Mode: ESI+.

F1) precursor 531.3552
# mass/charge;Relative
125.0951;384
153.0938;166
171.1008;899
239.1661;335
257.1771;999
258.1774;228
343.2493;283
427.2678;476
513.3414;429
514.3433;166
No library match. No formula scored well. Elutes at 404 s.

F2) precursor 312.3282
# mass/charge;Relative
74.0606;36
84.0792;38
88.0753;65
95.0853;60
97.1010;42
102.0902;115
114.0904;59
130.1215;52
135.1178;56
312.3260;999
The ion is C20H42NO+. A better scan would help confirm this. Elutes at 549 s.

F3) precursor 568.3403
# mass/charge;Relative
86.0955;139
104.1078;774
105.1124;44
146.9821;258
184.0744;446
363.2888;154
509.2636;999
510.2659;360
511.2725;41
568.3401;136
Likely formula C28H52NO7P ([M+Na]+, ion C28H52NNaO7P+). Class: Glycerophospholipids. Elutes at 390 s.

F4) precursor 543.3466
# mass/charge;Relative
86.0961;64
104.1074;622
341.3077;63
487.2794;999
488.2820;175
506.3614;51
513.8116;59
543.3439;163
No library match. No formula scored well. By mass alone: 104.1074 C5H14NO+, 86.0961 C5H12N+. Elutes at 426 s.

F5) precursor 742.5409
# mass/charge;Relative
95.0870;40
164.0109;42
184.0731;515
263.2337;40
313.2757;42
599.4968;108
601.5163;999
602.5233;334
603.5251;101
The ion is C41H77NO8P+. A better scan would help confirm this. Elutes at 530 s.

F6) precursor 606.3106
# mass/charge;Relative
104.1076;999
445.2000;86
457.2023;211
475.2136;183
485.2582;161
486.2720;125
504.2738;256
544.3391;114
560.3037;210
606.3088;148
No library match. No formula scored well. Mass differences fit CH2O2 to 560.3037. By mass alone: 104.1076 C5H14NO+. Elutes at 399 s.

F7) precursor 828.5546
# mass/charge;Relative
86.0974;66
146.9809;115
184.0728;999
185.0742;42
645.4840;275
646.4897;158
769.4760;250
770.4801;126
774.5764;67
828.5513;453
Best ion formula, uncertain: C46H80NNaO8P+. Class: Glycerophospholipids. Elutes at 551 s.

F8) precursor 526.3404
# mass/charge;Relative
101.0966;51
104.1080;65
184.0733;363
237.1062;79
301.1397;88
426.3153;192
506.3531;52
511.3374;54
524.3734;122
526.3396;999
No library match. No formula scored well. By mass alone: 104.1080 C5H14NO+, 101.0966 C6H13O+. Elutes at 415 s.

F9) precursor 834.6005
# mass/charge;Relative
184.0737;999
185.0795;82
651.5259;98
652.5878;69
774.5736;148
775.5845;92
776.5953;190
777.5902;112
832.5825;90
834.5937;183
Probably PC 40:6, C48H84NO8P, as [M+H]+. A better scan would help confirm this. Elutes at 537 s.

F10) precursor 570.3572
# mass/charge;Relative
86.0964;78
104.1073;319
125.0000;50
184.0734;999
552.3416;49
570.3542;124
Probably LPC 22:5, C30H52NO7P, as [M+H]+. Elutes at 385 s.

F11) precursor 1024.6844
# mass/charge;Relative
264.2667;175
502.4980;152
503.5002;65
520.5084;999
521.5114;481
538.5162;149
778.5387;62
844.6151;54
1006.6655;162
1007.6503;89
The ion is C52H98NO18+. Much of the strong signal is not assigned to this ion. Elutes at 552 s.

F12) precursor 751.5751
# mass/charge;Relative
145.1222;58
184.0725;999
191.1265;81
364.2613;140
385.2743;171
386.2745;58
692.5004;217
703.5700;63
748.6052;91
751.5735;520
Best ion formula, uncertain: C41H81N2NaO6P+. A better scan would help confirm this. Elutes at 519 s.

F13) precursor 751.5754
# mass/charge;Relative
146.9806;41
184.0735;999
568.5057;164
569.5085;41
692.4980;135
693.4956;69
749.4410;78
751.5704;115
Best ion formula, uncertain: C41H81N2NaO6P+. A better scan would help confirm this. Elutes at 527 s.

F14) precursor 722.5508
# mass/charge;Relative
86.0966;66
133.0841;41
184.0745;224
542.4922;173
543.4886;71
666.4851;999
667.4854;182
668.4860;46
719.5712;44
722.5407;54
Best ion formula, uncertain: C42H77NO6P+. This ion alone may not settle the call. Elutes at 494 s.

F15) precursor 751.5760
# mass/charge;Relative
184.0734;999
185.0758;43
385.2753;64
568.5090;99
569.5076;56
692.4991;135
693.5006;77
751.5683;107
Best ion formula, uncertain: C41H81N2NaO6P+. A better scan would help confirm this. Elutes at 520 s.

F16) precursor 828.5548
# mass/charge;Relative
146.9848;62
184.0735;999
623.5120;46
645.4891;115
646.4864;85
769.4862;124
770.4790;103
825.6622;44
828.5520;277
Best ion formula, uncertain: C46H80NNaO8P+. Class: Glycerophospholipids. Elutes at 511 s.

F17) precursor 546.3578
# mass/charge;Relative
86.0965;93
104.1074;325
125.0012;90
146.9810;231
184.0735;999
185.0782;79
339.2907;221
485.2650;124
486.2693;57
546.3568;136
Probably LPC 20:3, C28H52NO7P, as [M+H]+. Elutes at 392 s.

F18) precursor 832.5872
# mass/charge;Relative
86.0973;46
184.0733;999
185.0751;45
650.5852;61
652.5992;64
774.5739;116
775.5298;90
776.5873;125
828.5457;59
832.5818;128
Likely formula C48H82NO8P ([M+H]+, ion C48H83NO8P+). Class: Glycerophospholipids. Elutes at 543 s.

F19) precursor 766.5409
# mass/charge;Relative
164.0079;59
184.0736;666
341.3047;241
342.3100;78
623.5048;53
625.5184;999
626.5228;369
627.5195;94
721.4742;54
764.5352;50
The ion is C43H77NO8P+. Class: Glycerophospholipids. Elutes at 528 s.

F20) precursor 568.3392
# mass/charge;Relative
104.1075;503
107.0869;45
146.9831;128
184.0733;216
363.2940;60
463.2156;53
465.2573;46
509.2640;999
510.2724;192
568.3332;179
Likely formula C28H52NO7P ([M+Na]+, ion C28H52NNaO7P+). Class: Glycerophospholipids. Elutes at 391 s.

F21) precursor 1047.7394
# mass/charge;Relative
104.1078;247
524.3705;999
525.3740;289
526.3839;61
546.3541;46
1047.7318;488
The ion is C52H109N2O14P2+. Much of the strong signal is not assigned to this ion. Elutes at 426 s.

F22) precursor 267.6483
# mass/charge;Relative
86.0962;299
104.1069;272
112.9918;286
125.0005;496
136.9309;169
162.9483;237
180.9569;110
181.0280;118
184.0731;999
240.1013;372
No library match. No formula scored well. Elutes at 382 s.

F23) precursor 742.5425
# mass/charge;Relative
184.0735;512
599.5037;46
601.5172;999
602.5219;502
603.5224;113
The ion is C41H77NO8P+. Elutes at 541 s.

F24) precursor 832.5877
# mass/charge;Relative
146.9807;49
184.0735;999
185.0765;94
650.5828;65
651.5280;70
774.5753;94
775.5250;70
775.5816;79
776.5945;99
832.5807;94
Likely formula C48H82NO8P ([M+H]+, ion C48H83NO8P+). Elutes at 544 s.

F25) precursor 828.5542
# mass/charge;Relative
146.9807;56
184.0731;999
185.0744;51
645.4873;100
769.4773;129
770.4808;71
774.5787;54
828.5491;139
Best ion formula, uncertain: C46H80NNaO8P+. Class: Glycerophospholipids. Elutes at 550 s.

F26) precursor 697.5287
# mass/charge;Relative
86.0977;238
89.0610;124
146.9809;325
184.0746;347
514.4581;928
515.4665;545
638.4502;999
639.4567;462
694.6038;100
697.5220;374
The ion is C37H75N2NaO6P+. Elutes at 548 s.

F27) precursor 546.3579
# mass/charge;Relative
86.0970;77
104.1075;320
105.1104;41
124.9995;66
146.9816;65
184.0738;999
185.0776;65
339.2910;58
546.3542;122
Probably LPC 20:3, C28H52NO7P, as [M+H]+. Elutes at 391 s.

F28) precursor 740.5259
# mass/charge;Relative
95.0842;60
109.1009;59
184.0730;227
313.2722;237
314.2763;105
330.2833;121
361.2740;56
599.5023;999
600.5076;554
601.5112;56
Best ion formula, uncertain: C41H75NO8P+. Class: Glycerophospholipids. A better scan would help confirm this. Elutes at 470 s.

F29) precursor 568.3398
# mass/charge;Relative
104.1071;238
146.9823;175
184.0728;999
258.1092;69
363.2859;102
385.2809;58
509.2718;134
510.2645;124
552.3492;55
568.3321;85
Best ion formula, uncertain: C28H52NNaO7P+. Class: Glycerophospholipids. A better scan would help confirm this. Elutes at 385 s.

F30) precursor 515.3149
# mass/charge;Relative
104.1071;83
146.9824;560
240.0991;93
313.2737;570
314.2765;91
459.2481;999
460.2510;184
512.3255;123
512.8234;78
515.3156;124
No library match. Formula candidates: C25H49NaO7P+, score 0.13. By mass alone: 104.1071 C5H14NO+. Elutes at 382 s.

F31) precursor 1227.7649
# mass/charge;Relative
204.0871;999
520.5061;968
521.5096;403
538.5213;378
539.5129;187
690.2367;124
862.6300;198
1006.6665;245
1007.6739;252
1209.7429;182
Likely formula C60H110N2O23 ([M+H]+, ion C60H111N2O23+). Elutes at 535 s.

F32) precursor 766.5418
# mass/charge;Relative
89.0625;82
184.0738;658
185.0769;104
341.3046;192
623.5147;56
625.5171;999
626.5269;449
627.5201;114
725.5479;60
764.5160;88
The ion is C43H77NO8P+. Class: Glycerophospholipids. Elutes at 526 s.

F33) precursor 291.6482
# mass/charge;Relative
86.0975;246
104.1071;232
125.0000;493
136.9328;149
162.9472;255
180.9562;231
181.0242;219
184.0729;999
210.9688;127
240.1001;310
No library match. No formula scored well. Elutes at 372 s.

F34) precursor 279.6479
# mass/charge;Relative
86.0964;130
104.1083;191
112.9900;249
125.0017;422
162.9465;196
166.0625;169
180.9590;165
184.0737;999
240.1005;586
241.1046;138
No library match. No formula scored well. Elutes at 372 s.

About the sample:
Source: Homo sapiens
Instrument: maXis
Clinical group: inflammatory bowel disease
Material: blood serum
Title: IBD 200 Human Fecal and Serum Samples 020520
